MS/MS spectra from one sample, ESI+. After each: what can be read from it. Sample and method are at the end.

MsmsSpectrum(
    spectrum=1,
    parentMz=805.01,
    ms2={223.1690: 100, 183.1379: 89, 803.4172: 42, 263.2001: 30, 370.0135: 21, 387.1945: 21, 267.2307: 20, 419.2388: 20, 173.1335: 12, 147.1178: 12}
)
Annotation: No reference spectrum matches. No confident formula. Fragments with one fitting formula: 173.1335 C13H17+, 147.1178 C11H15+. Eluted at 15.3 min.

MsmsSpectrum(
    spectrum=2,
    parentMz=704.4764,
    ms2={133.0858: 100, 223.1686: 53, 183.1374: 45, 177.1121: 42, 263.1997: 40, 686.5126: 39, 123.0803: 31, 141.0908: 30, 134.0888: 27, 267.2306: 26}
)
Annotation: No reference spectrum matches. No confident formula. Eluted at 20.3 min.

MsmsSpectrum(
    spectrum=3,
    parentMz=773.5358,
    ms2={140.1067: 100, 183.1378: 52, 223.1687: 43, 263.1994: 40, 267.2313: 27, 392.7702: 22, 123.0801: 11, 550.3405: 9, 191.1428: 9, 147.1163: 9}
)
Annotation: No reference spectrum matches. No confident formula. Eluted at 15.5 min.

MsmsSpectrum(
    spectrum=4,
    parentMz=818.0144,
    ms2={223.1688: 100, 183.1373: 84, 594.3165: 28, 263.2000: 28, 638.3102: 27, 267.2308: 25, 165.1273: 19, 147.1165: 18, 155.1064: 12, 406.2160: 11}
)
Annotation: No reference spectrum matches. No confident formula. Eluted at 15.3 min.

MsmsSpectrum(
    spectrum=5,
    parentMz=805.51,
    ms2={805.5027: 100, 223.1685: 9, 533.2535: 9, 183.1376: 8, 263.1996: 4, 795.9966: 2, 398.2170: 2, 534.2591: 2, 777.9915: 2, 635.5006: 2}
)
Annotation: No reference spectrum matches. No confident formula. Eluted at 15.2 min.

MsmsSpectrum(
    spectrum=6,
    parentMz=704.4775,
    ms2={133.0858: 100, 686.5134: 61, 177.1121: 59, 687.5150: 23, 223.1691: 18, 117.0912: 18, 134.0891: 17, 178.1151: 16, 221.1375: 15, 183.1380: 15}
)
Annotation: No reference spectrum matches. No confident formula. Eluted at 19.4 min.

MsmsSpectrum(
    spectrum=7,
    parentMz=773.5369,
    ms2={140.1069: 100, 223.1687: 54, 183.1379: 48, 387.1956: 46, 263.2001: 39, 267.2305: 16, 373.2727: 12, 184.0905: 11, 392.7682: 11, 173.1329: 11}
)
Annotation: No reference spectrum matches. No confident formula. Fragments with one fitting formula: 173.1329 C13H17+. Eluted at 15.3 min.

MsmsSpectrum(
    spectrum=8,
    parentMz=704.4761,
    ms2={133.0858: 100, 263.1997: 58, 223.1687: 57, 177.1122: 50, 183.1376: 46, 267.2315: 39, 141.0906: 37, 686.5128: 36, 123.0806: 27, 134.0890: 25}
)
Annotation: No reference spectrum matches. No confident formula. Eluted at 20.2 min.

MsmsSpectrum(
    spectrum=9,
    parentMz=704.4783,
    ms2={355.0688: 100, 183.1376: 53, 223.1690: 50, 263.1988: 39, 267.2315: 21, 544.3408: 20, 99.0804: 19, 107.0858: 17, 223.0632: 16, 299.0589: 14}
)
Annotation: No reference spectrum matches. No confident formula. Fragments with one fitting formula: 107.0858 C8H11+. Eluted at 18.7 min.

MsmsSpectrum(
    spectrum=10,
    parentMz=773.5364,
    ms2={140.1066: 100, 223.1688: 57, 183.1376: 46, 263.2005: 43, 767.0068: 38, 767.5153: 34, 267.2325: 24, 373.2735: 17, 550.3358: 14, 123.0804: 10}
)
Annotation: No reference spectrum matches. No confident formula. Eluted at 15.4 min.

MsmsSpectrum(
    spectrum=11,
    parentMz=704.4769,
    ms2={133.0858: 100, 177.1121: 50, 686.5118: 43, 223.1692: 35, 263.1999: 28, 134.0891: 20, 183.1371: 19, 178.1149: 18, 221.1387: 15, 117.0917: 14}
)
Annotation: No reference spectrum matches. No confident formula. Fragments with one fitting formula: 117.0917 C6H13O2+. Eluted at 20.2 min.

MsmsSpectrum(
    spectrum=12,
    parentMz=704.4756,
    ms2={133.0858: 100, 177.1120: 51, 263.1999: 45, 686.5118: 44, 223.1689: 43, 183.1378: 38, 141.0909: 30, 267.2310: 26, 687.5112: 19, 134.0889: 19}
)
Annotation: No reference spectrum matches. No confident formula. Eluted at 20.2 min.

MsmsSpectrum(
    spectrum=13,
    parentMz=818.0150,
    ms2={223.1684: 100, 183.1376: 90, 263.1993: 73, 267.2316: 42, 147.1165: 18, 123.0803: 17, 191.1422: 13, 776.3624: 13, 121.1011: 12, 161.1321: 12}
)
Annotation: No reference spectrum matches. No confident formula. Fragments with one fitting formula: 121.1011 C9H13+. Eluted at 15.0 min.

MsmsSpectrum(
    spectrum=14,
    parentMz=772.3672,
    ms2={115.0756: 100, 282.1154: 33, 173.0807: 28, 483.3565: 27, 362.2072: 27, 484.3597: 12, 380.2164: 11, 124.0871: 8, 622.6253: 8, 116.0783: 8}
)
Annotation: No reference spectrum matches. No confident formula. Fragments with one fitting formula: 124.0871 C6H10N3+, 115.0756 C6H11O2+. Eluted at 16.9 min.

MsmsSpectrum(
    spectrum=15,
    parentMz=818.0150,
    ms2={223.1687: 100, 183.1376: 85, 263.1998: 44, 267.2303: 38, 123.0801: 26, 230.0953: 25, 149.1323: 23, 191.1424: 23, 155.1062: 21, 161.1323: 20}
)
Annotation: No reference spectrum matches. No confident formula. Eluted at 15.0 min.

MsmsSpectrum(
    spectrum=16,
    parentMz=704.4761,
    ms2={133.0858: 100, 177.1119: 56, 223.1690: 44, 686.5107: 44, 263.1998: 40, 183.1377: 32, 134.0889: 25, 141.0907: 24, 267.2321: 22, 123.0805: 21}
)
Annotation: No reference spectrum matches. No confident formula. Eluted at 20.3 min.

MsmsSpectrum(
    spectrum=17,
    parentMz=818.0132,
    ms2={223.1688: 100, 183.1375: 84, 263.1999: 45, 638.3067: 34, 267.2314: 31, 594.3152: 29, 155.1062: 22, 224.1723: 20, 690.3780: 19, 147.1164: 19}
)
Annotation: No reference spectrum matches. No confident formula. Eluted at 15.2 min.

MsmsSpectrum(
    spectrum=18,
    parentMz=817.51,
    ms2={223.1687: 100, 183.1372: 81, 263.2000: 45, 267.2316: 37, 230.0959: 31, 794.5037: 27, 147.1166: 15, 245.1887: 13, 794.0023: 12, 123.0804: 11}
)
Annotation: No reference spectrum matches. No confident formula. Eluted at 15.0 min.

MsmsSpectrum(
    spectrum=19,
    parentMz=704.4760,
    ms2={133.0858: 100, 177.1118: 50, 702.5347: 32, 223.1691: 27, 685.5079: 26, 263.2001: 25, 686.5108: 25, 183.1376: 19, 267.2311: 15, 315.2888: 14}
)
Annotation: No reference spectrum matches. No confident formula. Eluted at 20.2 min.

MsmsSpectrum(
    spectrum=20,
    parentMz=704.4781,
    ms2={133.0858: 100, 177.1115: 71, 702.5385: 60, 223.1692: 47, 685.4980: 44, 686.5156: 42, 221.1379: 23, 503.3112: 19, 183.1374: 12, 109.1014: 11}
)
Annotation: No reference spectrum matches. No confident formula. Fragments with one fitting formula: 109.1014 C8H13+. Eluted at 19.1 min.

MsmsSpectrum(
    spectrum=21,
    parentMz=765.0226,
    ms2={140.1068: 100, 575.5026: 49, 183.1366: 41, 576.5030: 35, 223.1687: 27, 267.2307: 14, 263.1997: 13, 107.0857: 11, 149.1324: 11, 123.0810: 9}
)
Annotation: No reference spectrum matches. No confident formula. Fragments with one fitting formula: 149.1324 C11H17+, 123.0810 C8H11O+, 107.0857 C8H11+. Eluted at 15.5 min.

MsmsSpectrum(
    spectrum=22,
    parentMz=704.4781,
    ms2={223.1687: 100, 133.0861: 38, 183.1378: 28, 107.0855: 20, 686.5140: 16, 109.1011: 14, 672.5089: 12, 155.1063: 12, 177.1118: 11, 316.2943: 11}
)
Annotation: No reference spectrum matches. No confident formula. Fragments with one fitting formula: 109.1011 C8H13+, 107.0855 C8H11+. Eluted at 19.2 min.

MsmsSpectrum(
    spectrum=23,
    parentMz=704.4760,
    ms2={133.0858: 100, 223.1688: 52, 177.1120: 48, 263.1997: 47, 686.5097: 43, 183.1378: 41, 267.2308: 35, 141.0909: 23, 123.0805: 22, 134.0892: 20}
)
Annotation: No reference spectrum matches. No confident formula. Eluted at 20.2 min.

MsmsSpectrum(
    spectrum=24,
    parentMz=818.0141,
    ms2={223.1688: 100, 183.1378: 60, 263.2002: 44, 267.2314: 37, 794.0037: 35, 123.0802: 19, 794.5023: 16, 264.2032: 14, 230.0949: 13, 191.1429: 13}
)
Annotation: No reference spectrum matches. No confident formula. Eluted at 15.0 min.

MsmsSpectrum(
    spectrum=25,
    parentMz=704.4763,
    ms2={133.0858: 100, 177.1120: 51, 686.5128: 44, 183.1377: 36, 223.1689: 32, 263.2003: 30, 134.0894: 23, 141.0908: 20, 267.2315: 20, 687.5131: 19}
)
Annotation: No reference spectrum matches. No confident formula. Eluted at 20.3 min.

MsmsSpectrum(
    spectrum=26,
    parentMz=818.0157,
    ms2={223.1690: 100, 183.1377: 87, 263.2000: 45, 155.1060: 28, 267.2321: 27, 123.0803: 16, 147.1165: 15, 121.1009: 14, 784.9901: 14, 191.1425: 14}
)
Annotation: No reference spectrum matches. No confident formula. Eluted at 15.6 min.

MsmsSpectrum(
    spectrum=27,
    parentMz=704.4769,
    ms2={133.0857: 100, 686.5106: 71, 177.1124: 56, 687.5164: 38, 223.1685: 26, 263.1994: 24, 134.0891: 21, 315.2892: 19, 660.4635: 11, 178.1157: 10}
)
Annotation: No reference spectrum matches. No confident formula. Eluted at 19.4 min.

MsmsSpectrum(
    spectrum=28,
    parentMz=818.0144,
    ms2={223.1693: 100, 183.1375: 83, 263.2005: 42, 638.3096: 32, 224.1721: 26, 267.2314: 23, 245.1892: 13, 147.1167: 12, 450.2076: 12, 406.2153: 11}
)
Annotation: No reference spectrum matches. No confident formula. Fragments with one fitting formula: 147.1167 C11H15+. Eluted at 15.2 min.

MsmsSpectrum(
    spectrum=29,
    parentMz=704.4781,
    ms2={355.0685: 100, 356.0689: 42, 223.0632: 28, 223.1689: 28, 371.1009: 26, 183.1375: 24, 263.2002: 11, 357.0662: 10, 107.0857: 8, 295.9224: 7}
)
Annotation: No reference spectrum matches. No confident formula. Fragments with one fitting formula: 107.0857 C8H11+. Eluted at 18.7 min.

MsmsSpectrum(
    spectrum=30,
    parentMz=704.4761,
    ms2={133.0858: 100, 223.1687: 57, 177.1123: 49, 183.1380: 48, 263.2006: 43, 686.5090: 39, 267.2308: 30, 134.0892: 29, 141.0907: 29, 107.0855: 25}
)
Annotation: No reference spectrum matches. No confident formula. Fragments with one fitting formula: 107.0855 C8H11+. Eluted at 20.3 min.

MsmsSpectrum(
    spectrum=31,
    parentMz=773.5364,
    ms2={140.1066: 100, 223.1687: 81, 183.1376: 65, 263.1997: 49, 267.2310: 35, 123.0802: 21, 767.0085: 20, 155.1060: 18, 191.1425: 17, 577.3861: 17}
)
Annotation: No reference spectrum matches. No confident formula. Eluted at 15.4 min.

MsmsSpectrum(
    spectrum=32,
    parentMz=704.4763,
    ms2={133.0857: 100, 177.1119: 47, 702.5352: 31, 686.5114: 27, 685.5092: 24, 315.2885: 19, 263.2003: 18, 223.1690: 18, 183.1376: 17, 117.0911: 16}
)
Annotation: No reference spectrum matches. No confident formula. Eluted at 20.3 min.

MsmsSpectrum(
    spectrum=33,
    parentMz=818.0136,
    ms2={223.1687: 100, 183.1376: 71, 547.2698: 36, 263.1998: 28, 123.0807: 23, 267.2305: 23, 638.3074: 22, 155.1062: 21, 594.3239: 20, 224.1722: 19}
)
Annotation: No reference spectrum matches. No confident formula. Fragments with one fitting formula: 123.0807 C8H11O+. Eluted at 15.3 min.

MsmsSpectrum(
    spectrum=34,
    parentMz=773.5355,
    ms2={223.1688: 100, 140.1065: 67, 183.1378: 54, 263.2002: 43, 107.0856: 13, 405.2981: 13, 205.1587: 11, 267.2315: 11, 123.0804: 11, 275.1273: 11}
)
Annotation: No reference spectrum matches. No confident formula. Fragments with one fitting formula: 107.0856 C8H11+. Eluted at 15.3 min.

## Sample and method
Organism or sample type: Theonella swinhoei
Acquired on: Q Exactive
Preparation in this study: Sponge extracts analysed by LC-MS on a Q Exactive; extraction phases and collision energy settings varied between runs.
Study: Theonella swinhoei (white chemotype)
